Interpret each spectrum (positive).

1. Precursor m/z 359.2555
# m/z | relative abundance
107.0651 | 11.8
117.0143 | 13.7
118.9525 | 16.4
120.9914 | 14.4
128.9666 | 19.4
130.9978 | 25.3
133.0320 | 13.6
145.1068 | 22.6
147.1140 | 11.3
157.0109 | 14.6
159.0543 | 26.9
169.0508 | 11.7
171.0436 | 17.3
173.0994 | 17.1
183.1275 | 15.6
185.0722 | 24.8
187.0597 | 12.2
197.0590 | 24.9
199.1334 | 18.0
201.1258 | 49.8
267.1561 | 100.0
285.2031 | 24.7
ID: Tentative composition C23H35O3+. Some main peaks are unassigned, so the spectrum may be mixed. Observed at 3749 s.

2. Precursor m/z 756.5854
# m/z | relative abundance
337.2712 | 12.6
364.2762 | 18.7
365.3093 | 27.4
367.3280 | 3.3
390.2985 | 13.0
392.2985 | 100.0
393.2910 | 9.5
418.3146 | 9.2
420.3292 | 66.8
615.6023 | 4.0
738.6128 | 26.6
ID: The ion is C43H83NO7P+. Observed at 3706 s.

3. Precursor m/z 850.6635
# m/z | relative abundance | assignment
124.9996 | 3.4 | 
184.0728 | 100.0 | C5H15NO4P+
185.0764 | 3.8 | 
850.6706 | 39.6 | C50H93NO7P+ precursor
ID: Likely formula C50H92NO7P ([M+H]+, ion C50H93NO7P+). (p = 0.79). Observed at 3698 s.

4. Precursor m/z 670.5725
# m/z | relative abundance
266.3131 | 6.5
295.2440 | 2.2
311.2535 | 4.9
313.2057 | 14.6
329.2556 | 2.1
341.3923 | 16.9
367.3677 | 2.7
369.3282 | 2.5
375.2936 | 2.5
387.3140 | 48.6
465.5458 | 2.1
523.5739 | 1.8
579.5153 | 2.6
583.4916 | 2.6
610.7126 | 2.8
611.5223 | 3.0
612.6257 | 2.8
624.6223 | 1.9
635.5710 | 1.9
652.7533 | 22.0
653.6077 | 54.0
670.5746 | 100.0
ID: The ion is C43H76NO4+. Another ion of the same compound would help confirm this. Observed at 3720 s.

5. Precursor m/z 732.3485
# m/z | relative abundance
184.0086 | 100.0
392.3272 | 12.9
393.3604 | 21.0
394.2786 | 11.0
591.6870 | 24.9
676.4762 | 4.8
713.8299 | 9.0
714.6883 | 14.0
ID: Formula candidates: C45H50NO8+ 0.15. Observed at 3735 s.

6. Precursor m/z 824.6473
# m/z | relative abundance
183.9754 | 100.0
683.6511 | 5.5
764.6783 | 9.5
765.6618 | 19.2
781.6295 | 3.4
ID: Tentative composition C48H91NO7P+. A better scan would help confirm this. (p = 0.70). Observed at 3709 s.

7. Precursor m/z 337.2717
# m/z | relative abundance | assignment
91.0536 | 2.0 | C7H7+
93.0693 | 4.1 | C7H9+
95.0850 | 17.5 | C7H11+
97.0643 | 2.0 | C6H9O+
97.1007 | 5.2 | C7H13+
105.0694 | 2.5 | C8H9+
107.0851 | 4.8 | C8H11+
109.1008 | 12.0 | C8H13+
119.0851 | 4.2 | C9H11+
121.1009 | 6.5 | C9H13+
123.1165 | 7.7 | C9H15+
133.1009 | 5.6 | C10H13+
135.1165 | 4.7 | C10H15+
137.1322 | 3.6 | C10H17+
147.1167 | 4.9 | C11H15+ (C10H22O3 lost)
149.1321 | 3.3 | C11H17+ (C10H20O3 lost)
161.1321 | 4.6 | C12H17+ (C9H20O3 lost)
163.1478 | 2.8 | C12H19+ (C9H18O3 lost)
175.1477 | 3.4 | C13H19+ (C8H18O3 lost)
245.2256 | 2.8 | C18H29+ (C3H8O3 lost)
263.2363 | 5.8 | C18H31O+ (C3H6O2 lost)
337.2727 | 100.0 | C21H37O3+ precursor
ID: Likely the lipid MG 18:2 (C21H38O4, [M+H-H2O]+). (p = 0.72). Observed at 3710 s.

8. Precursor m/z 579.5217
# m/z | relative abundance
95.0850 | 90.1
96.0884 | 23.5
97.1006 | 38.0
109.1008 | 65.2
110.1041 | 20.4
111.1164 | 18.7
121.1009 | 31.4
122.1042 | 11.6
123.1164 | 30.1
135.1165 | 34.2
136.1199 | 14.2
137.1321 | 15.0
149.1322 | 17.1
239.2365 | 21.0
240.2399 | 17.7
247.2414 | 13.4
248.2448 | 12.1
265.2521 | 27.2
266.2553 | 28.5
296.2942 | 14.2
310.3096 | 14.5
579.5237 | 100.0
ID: By mass alone: 149.1322 C11H17+, 137.1321 C10H17+, 135.1165 C10H15+, 123.1164 C9H15+, 121.1009 C9H13+, 111.1164 C8H15+, 109.1008 C8H13+, 97.1006 C7H13+, 95.0850 C7H11+. Observed at 3694 s.

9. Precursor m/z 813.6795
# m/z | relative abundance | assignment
184.0392 | 100.0 | C11H6NO2+
628.7041 | 4.7 | 
689.7344 | 3.2 | 
753.6770 | 10.3 | 
754.6921 | 4.9 | 
795.7625 | 20.5 | 
ID: Likely formula C47H93N2O6P ([M+H]+, ion C47H94N2O6P+). Likely class: Sphingolipids. (p = 0.81). Observed at 3709 s.

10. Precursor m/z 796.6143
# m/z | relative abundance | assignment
120.9658 | 5.2 | 
146.9815 | 52.4 | C2H5NaO4P+
164.0081 | 10.3 | C2H8NNaO4P+
184.0729 | 49.9 | 
250.2523 | 8.6 | C17H32N+
264.2681 | 13.3 | C18H34N+
591.5696 | 49.1 | 
592.5739 | 5.2 | 
613.5518 | 25.9 | 
616.6021 | 3.0 | 
633.5784 | 7.4 | 
655.5526 | 7.7 | 
655.6389 | 3.3 | 
737.5439 | 100.0 | C41H79NaO7P+ (C3H9N lost)
738.5464 | 11.9 | 
796.6173 | 12.5 | C44H88NNaO7P+ precursor
ID: Tentative composition C44H88NNaO7P+. (p = 0.80). Observed at 3724 s.

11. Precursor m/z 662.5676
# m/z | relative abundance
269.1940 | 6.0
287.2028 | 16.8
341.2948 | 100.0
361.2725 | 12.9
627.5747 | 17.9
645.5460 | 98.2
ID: The ion is C41H76NO5+. A better scan would help confirm this. Observed at 3712 s.

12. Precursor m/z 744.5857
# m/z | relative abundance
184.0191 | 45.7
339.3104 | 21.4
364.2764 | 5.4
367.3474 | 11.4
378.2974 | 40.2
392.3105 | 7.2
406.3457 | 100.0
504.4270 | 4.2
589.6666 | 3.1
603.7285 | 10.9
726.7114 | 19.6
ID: The ion is C42H83NO7P+. A better scan would help confirm this. Observed at 3697 s.

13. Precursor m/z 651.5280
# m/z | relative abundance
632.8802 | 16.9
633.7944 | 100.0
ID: Tentative composition C41H72NaO4+. Another ion of the same compound would help confirm this. Observed at 3724 s.

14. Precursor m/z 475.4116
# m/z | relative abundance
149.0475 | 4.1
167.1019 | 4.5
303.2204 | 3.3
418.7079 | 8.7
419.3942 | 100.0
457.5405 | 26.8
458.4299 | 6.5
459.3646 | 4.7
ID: Tentative composition C31H55O3+. A better scan would help confirm this. Some main peaks are unassigned, so the spectrum may be mixed. Observed at 3747 s.

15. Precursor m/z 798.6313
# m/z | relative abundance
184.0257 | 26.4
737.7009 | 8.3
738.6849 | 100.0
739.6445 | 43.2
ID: Tentative composition C46H89NO7P+. A better scan would help confirm this. Some main peaks are unassigned, so the spectrum may be mixed. Observed at 3740 s.

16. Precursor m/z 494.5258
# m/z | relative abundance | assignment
95.0851 | 0.8 | 
228.2318 | 23.6 | C14H30NO+
242.2473 | 15.2 | C15H32NO+
256.2629 | 11.6 | C16H34NO+
270.2786 | 1.8 | C17H36NO+
284.2940 | 25.6 | C18H38NO+
494.5282 | 100.0 | C33H68NO+ precursor
ID: Tentatively N-pentadecyloctadecanamide, CCCCCCCCCCCCCCCCCC(=O)NCCCCCCCCCCCCCCC or a related isomer (C33H67NO, [M+H]+). (p = 0.52). Observed at 3740 s.

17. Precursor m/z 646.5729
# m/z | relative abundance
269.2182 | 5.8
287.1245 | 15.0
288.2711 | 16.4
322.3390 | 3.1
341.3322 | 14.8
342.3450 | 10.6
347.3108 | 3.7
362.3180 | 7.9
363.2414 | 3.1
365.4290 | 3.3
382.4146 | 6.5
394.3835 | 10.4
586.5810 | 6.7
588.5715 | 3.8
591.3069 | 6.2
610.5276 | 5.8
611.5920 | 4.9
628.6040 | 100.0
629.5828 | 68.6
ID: Tentative composition C41H76NO4+. Observed at 3727 s.

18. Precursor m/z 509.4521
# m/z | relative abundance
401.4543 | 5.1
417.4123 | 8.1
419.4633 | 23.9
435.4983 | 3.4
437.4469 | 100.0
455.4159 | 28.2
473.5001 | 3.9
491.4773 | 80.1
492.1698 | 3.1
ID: Tentative composition C32H61O4+. A better scan would help confirm this. Some main peaks are unassigned, so the spectrum may be mixed. Observed at 3739 s.

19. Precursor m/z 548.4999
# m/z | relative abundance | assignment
107.0486 | 100.0 | C7H7O+
121.0645 | 3.6 | 
149.0591 | 80.3 | C9H9O2+
163.1110 | 10.7 | C11H15O+
167.0695 | 10.6 | C9H11O3+
205.1229 | 4.8 | 
ID: Likely Irganox 1076, CCCCCCCCCCCCCCCCCCOC(=O)CCc1cc(C(C)(C)C)c(O)c(C(C)(C)C)c1 or a close isomer (C35H62O3, [M+NH4]+). (p = 0.82). Observed at 3736 s.
Ranked candidates for C35H62O3 [M+NH4]+: 82% Irganox 1076, CCCCCCCCCCCCCCCCCCOC(=O)CCc1cc(C(C)(C)C)c(O)c(C(C)(C)C)c1; 18% other

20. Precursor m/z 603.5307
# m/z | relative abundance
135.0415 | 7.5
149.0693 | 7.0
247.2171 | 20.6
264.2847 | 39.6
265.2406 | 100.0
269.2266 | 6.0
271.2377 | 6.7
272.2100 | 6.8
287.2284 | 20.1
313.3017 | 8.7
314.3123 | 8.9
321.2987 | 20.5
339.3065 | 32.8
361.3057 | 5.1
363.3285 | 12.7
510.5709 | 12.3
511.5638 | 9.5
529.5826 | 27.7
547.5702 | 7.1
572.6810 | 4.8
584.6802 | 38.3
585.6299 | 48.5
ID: Tentative composition C39H71O4+. Some main peaks are unassigned, so the spectrum may be mixed. Observed at 3704 s.

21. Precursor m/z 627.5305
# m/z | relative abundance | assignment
93.0694 | 9.3 | C7H9+
95.0850 | 20.7 | C7H11+
105.0695 | 10.0 | C8H9+
107.0851 | 9.1 | C8H11+
109.1008 | 14.0 | C8H13+
119.0851 | 12.7 | C9H11+
121.1008 | 15.2 | C9H13+
131.0852 | 16.1 | C10H11+
133.1008 | 13.2 | C10H13+
135.1165 | 11.3 | C10H15+
145.1009 | 15.8 | C11H13+
147.1165 | 9.4 | C11H15+
159.1165 | 12.3 | C12H15+
161.1322 | 9.0 | C12H17+
171.1165 | 8.7 | C13H15+
173.1320 | 11.4 | C13H17+
185.1321 | 9.6 | C14H17+
187.1477 | 9.6 | C14H19+
201.1633 | 9.6 | C15H21+
535.4861 | 27.1 | C38H63O+ (C3H8O3 lost)
553.4963 | 11.5 | C38H65O2+ (C3H6O2 lost)
627.5327 | 100.0 | C41H71O4+ precursor
ID: Tentative composition C41H71O4+. (p = 0.70). Observed at 3706 s.

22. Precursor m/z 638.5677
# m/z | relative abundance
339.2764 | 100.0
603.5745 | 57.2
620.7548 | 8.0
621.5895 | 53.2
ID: Tentative composition C39H76NO5+. A better scan would help confirm this. Some main peaks are unassigned, so the spectrum may be mixed. Observed at 3702 s.

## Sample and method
Organism: Homo sapiens
Instrument: LTQ Orbitrap Velos
Method: lipidomics, positive mode
Material: Calu-3 2B4 cells
Time: 24 hours
Treatment: MERS-CoV delta16 mutant infection
Study: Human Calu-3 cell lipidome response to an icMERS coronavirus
